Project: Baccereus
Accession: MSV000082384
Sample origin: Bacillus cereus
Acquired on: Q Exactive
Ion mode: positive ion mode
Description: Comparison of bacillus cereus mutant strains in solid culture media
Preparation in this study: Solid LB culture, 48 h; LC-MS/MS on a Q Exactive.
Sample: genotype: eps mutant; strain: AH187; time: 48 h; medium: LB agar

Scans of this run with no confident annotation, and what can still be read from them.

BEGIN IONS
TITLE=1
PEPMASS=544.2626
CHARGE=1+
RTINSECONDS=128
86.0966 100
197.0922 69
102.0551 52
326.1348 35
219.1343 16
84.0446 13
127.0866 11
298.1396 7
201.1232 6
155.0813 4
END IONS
Ion C23H38N5O10+, likely [M+H]+ of C23H37N5O10; structure open.
Peak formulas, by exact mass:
- m/z 326.1348 C14H20N3O6+
- m/z 298.1396 C13H20N3O5+
- m/z 219.1343 C9H19N2O4+
- m/z 201.1232 C9H17N2O3+
- m/z 197.0922 C9H13N2O3+
- m/z 155.0813 C7H11N2O2+
- m/z 127.0866 C6H11N2O+
- m/z 102.0551 C4H8NO2+
- m/z 86.0966 C5H12N+
- m/z 84.0446 C4H6NO+

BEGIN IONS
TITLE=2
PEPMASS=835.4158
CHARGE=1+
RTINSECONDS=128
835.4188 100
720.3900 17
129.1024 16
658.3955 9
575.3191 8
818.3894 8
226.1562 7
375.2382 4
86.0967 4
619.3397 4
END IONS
Ion C36H60N8NaO13+, likely [M+Na]+ of C36H60N8O13; structure open. This ion alone may not settle the call.
Peak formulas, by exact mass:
- m/z 835.4188 C36H60N8NaO13+ (precursor)
- m/z 818.3894 C36H57N7NaO13+ (loss of NH3)
- m/z 129.1024 C6H13N2O+
- m/z 86.0967 C5H12N+

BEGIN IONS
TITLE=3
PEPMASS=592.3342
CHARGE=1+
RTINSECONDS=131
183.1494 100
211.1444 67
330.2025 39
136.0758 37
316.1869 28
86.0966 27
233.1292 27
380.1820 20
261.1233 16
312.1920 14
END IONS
Fragments with one fitting formula: 136.0758 C8H10NO+, 86.0966 C5H12N+. Often a marker: 136.0758 (tyrosine immonium), 86.0966 (leucine or isoleucine immonium); isomers are possible.

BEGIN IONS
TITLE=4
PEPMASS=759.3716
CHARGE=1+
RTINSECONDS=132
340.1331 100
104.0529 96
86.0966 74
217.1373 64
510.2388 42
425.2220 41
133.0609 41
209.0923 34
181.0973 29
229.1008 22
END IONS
Ion formula probably C32H55N8O11S+.
Chance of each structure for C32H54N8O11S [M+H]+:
- CSCCC(NC(=O)C1CCCN1C(=O)C(N)CCC(=O)O)C(=O)NC(CC(C)C)C(=O)NCC(=O)NC(C(=O)NC(CC(N)=O)C(=O)O)C(C)C (in silico), p=0.16
- something else, p=0.84
Peak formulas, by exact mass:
- m/z 217.1373 C10H21N2OS+
- m/z 133.0609 C4H9N2O3+
- m/z 104.0529 C4H10NS+
- m/z 86.0966 C5H12N+

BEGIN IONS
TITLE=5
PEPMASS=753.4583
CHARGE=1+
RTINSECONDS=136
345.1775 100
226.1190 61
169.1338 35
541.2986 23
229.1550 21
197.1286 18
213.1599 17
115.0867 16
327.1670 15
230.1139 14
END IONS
Fragments with one fitting formula: 169.1338 C9H17N2O+, 115.0867 C5H11N2O+.

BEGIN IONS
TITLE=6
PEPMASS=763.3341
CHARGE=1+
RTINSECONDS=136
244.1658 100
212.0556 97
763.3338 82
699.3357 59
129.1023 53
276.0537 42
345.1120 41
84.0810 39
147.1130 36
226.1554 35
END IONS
Ion formula probably C35H51N6O11S+.
Peak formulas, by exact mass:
- m/z 763.3338 C35H51N6O11S+ (precursor)
- m/z 276.0537 C10H14NO6S+
- m/z 244.1658 C11H22N3O3+
- m/z 226.1554 C11H20N3O2+
- m/z 212.0556 C9H10NO5+
- m/z 147.1130 C6H15N2O2+
- m/z 129.1023 C6H13N2O+
- m/z 84.0810 C5H10N+

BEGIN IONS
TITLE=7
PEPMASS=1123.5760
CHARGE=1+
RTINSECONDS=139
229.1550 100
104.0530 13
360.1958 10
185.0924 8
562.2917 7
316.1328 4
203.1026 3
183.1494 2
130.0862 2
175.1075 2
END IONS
Ion formula probably C48H87N10O16S2+.
Peak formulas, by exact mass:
- m/z 229.1550 C11H21N2O3+
- m/z 104.0530 C4H10NS+

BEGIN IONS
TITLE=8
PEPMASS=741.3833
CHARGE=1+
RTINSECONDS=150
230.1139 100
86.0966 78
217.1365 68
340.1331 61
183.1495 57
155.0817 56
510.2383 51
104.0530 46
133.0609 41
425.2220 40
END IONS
Fragments with one fitting formula: 155.0817 C7H11N2O2+, 86.0966 C5H12N+. Often a marker: 86.0966 (leucine or isoleucine immonium); isomers are possible.

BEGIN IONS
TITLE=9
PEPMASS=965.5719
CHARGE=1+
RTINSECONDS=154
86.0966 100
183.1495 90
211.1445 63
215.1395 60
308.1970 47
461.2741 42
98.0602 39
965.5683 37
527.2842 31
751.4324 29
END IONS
Ion formula probably C45H77N10O13+.
Peak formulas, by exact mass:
- m/z 965.5683 C45H77N10O13+ (precursor)
- m/z 308.1970 C16H26N3O3+
- m/z 215.1395 C10H19N2O3+
- m/z 211.1445 C11H19N2O2+
- m/z 183.1495 C10H19N2O+
- m/z 98.0602 C5H8NO+
- m/z 86.0966 C5H12N+

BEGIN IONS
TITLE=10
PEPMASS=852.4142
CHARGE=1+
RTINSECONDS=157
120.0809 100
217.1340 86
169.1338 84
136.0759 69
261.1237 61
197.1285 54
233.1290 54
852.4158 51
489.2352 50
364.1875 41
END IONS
Fragments with one fitting formula: 169.1338 C9H17N2O+, 136.0759 C8H10NO+, 120.0809 C8H10N+. Often a marker: 136.0759 (tyrosine immonium), 120.0809 (phenylalanine immonium); isomers are possible.

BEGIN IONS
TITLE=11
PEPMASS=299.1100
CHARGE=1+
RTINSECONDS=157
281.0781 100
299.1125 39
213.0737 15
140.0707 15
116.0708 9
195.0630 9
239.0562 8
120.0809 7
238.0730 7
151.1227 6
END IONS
Ion formula probably C12H20NaO7+. This ion alone may not settle the call.

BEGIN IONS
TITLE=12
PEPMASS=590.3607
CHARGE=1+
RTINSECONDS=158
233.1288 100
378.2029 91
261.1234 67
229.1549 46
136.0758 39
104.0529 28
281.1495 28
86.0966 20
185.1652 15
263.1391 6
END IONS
Fragments with one fitting formula: 136.0758 C8H10NO+, 86.0966 C5H12N+. Often a marker: 136.0758 (tyrosine immonium), 86.0966 (leucine or isoleucine immonium); isomers are possible.

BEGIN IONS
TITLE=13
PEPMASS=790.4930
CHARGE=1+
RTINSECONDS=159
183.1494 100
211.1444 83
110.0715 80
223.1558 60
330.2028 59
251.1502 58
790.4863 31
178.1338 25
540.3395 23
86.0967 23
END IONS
Fragments with one fitting formula: 110.0715 C5H8N3+, 86.0967 C5H12N+. Often a marker: 110.0715 (histidine immonium), 86.0967 (leucine or isoleucine immonium); isomers are possible.

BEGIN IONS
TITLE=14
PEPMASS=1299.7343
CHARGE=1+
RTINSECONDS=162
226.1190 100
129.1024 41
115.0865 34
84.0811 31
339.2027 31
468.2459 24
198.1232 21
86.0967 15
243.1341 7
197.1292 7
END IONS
Fragments with one fitting formula: 129.1024 C6H13N2O+, 115.0865 C5H11N2O+, 86.0967 C5H12N+, 84.0811 C5H10N+. Often a marker: 84.0811 (lysine or pipecolate immonium); isomers are possible.

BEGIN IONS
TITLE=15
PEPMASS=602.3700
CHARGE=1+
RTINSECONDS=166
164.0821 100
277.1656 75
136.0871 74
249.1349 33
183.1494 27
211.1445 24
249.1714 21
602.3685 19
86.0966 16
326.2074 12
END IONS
Fragments with one fitting formula: 136.0871 C7H10N3+, 86.0966 C5H12N+. Often a marker: 86.0966 (leucine or isoleucine immonium); isomers are possible.
